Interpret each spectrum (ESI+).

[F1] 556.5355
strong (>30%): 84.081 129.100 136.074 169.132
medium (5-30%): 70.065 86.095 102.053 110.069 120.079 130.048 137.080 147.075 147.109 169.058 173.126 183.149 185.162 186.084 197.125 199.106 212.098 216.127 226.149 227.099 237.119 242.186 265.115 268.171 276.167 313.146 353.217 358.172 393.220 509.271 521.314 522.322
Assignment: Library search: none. No confident formula. Low-mass fragments fit 84.081 C5H10N+, 70.065 C4H8N+. Commonly read as 84.081 (lysine or pipecolate immonium), 70.065 (proline immonium), though other structures fit. Elutes at 3.8 min.

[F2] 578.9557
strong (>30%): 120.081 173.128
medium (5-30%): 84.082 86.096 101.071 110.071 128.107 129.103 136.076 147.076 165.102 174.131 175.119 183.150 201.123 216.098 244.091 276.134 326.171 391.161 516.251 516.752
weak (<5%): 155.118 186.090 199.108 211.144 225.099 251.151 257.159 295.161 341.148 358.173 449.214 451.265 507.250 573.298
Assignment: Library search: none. No confident formula. Low-mass fragments fit 147.076 C5H11N2O3+, 136.076 C8H10NO+, 128.107 C7H14NO+, 110.071 C5H8N3+, 101.071 C4H9N2O+, 86.096 C5H12N+. Commonly read as 136.076 (tyrosine immonium), 110.071 (histidine immonium), though other structures fit. Elutes at 3.7 min.

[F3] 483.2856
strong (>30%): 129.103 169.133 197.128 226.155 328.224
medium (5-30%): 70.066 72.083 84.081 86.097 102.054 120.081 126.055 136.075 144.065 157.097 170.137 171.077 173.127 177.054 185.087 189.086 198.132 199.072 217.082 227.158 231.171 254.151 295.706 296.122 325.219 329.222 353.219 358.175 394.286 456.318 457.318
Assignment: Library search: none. No confident formula. Low-mass fragments fit 171.077 C7H11N2O3+, 157.097 C7H13N2O2+, 126.055 C6H8NO2+, 84.081 C5H10N+. Elutes at 3.8 min.

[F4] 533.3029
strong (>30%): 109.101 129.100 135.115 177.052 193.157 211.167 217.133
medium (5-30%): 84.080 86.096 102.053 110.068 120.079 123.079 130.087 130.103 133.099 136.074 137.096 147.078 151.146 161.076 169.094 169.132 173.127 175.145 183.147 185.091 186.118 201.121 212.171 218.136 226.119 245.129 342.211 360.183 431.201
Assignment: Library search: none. No confident formula. Low-mass fragments fit 137.096 C9H13O+, 130.087 C6H12NO2+, 109.101 C8H13+. Elutes at 3.8 min.

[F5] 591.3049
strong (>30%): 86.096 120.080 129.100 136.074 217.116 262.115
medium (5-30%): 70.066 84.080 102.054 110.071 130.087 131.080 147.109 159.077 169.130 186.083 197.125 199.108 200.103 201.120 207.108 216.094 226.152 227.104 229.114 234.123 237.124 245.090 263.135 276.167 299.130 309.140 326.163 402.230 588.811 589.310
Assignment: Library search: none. No confident formula. Low-mass fragments fit 130.087 C6H12NO2+, 110.071 C5H8N3+, 86.096 C5H12N+, 84.080 C5H10N+, 70.066 C4H8N+. Commonly read as 110.071 (histidine immonium), 86.096 (leucine or isoleucine immonium), 84.080 (lysine or pipecolate immonium), though other structures fit. Elutes at 3.8 min.

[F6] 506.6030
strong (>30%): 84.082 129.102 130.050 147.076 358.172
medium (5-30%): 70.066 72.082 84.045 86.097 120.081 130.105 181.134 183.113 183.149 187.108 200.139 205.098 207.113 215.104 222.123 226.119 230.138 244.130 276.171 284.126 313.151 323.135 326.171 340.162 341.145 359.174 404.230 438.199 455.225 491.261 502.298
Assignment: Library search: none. No confident formula. Low-mass fragments fit 147.076 C5H11N2O3+, 130.050 C5H8NO3+, 86.097 C5H12N+, 84.082 C5H10N+, 84.045 C4H6NO+. Commonly read as 86.097 (leucine or isoleucine immonium), 84.082 (lysine or pipecolate immonium), though other structures fit. Elutes at 3.7 min.

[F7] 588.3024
strong (>30%): 129.102 169.134 [C9H17N2O+] 197.129 [C10H17N2O2+] 263.139 [C14H19N2O3+] 326.171 [C15H24N3O5+]
medium (5-30%): 70.066 [C4H8N+] 84.081 [C5H10N+] 86.096 [C5H12N+] 120.080 136.076 [C8H10NO+] 166.087 [C9H12NO2+] 170.138 181.096 198.130 199.109 [C9H15N2O3+] 201.120 209.094 229.117 264.141 327.173 373.278 374.171 [C19H24N3O5+] 392.183 [C19H26N3O6+ (C10H16N2O2 lost)] 460.292 476.251 [C23H34N5O6+ (C6H8O2 lost)] 588.301 [precursor]
weak (<5%): 102.056 187.110 200.141 210.095 270.185 [C18H24NO+] 298.177 [C14H24N3O4+] 347.207 375.172 409.216 518.310
Assignment: [M+H]+ of C29H41N5O8; probably CC(C)C(NC(=O)C1CCCN1)C(=O)NC(CCC(=O)O)C(=O)N1CCCC1C(=O)NC(Cc1ccccc1)C(=O)O or a near isomer. Class: Polypeptides. (p = 0.78). Elutes at 3.8 min.
Ranked candidates for C29H41N5O8 [M+H]+: CC(C)C(NC(=O)C1CCCN1)C(=O)NC(CCC(=O)O)C(=O)N1CCCC1C(=O)NC(Cc1ccccc1)C(=O)O, p=78%; not listed, p=22%

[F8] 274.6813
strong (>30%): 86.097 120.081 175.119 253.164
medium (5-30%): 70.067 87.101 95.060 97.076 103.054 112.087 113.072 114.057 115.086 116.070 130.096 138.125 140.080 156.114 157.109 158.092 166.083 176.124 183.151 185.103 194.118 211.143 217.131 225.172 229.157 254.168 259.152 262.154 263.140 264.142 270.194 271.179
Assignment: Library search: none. No confident formula. Elutes at 3.8 min.

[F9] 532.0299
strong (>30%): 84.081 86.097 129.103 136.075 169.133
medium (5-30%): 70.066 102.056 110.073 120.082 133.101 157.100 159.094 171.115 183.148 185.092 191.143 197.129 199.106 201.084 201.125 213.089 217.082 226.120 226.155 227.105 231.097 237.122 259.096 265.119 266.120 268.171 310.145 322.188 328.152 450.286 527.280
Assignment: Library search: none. No confident formula. Low-mass fragments fit 133.101 C10H13+, 86.097 C5H12N+, 84.081 C5H10N+. Commonly read as 86.097 (leucine or isoleucine immonium), 84.081 (lysine or pipecolate immonium), though other structures fit. Elutes at 3.7 min.

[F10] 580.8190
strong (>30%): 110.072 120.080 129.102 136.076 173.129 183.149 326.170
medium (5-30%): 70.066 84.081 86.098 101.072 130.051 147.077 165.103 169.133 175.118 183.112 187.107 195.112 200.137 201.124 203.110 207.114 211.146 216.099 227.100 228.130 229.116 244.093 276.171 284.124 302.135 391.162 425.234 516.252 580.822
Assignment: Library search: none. No confident formula. Low-mass fragments fit 147.077 C5H11N2O3+, 101.072 C4H9N2O+, 84.081 C5H10N+. Commonly read as 84.081 (lysine or pipecolate immonium), though other structures fit. Elutes at 3.8 min.

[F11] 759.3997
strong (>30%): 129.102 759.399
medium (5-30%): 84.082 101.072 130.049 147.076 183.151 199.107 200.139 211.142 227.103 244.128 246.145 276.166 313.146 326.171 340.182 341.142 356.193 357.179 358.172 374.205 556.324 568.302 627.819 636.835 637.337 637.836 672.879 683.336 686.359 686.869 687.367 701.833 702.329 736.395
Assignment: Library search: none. No confident formula. Low-mass fragments fit 84.082 C5H10N+. Commonly read as 84.082 (lysine or pipecolate immonium), though other structures fit. Elutes at 3.8 min.

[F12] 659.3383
strong (>30%): 245.113 [C10H17N2O5+]
medium (5-30%): 171.112 217.133 [C13H17N2O+] 246.117 268.165 [C11H20N6O2+•] 392.180 489.235 [C24H33N4O7+ (C8H14N2O2 lost)]
weak (<5%): 70.066 218.136 387.237 415.233 490.237
Assignment: [M+H]+ of C32H46N6O9; probably CC(NC(=O)C(N)C(C)C)C(=O)N1CCCC1C(=O)NC(Cc1ccccc1)C(=O)N1CCCC1C(=O)NC(CCC(=O)O)C(=O)O or a near isomer. Class: Carboxylic acids and derivatives. (p = 0.80). Elutes at 3.7 min.
Ranked candidates for C32H46N6O9 [M+H]+: CC(NC(=O)C(N)C(C)C)C(=O)N1CCCC1C(=O)NC(Cc1ccccc1)C(=O)N1CCCC1C(=O)NC(CCC(=O)O)C(=O)O, p=80%; not listed, p=20%

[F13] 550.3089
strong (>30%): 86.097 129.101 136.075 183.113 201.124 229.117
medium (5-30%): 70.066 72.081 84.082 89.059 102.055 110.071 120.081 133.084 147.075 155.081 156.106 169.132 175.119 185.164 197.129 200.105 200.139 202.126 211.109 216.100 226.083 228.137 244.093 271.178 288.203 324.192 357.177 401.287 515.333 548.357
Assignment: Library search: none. No confident formula. Low-mass fragments fit 110.071 C5H8N3+, 102.055 C4H8NO2+, 89.059 C4H9O2+, 86.097 C5H12N+, 72.081 C4H10N+. Commonly read as 86.097 (leucine or isoleucine immonium), though other structures fit. Elutes at 3.8 min.

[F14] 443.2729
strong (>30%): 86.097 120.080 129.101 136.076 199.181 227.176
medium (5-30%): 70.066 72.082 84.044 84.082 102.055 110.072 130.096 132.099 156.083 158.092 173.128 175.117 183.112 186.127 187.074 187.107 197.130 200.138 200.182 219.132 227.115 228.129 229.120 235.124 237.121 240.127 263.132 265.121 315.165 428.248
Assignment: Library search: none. No confident formula. Low-mass fragments fit 158.092 C6H12N3O2+, 136.076 C8H10NO+, 110.072 C5H8N3+, 102.055 C4H8NO2+, 86.097 C5H12N+, 84.044 C4H6NO+, 70.066 C4H8N+. Commonly read as 136.076 (tyrosine immonium), 110.072 (histidine immonium), 86.097 (leucine or isoleucine immonium), though other structures fit. Elutes at 3.7 min.

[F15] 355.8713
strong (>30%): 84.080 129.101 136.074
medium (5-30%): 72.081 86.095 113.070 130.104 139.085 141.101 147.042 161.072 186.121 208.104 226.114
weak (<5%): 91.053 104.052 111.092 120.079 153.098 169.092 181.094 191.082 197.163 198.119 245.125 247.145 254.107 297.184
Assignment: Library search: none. No confident formula. Low-mass fragments fit 84.080 C5H10N+, 72.081 C4H10N+. Commonly read as 84.080 (lysine or pipecolate immonium), though other structures fit. Elutes at 3.8 min.

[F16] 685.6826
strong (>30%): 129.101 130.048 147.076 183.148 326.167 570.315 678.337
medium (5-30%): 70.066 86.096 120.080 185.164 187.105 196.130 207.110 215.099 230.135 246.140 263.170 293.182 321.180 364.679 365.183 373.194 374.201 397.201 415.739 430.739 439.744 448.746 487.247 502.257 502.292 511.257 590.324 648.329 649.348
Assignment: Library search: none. No confident formula. Low-mass fragments fit 86.096 C5H12N+, 70.066 C4H8N+. Commonly read as 86.096 (leucine or isoleucine immonium), 70.066 (proline immonium), though other structures fit. Elutes at 3.9 min.

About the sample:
Source given for the study: food metagenome
Mass spectrometer: maXis
Preparation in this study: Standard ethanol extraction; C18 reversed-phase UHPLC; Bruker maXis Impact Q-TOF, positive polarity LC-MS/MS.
Extract: ethanol
Material: plant
Method: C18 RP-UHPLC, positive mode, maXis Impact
Study: GFOP - Food - Plate12 fruit vegetable
Tags: Global FoodOmics, food, fruit, vegetable, GFOP, metabolome
Accession: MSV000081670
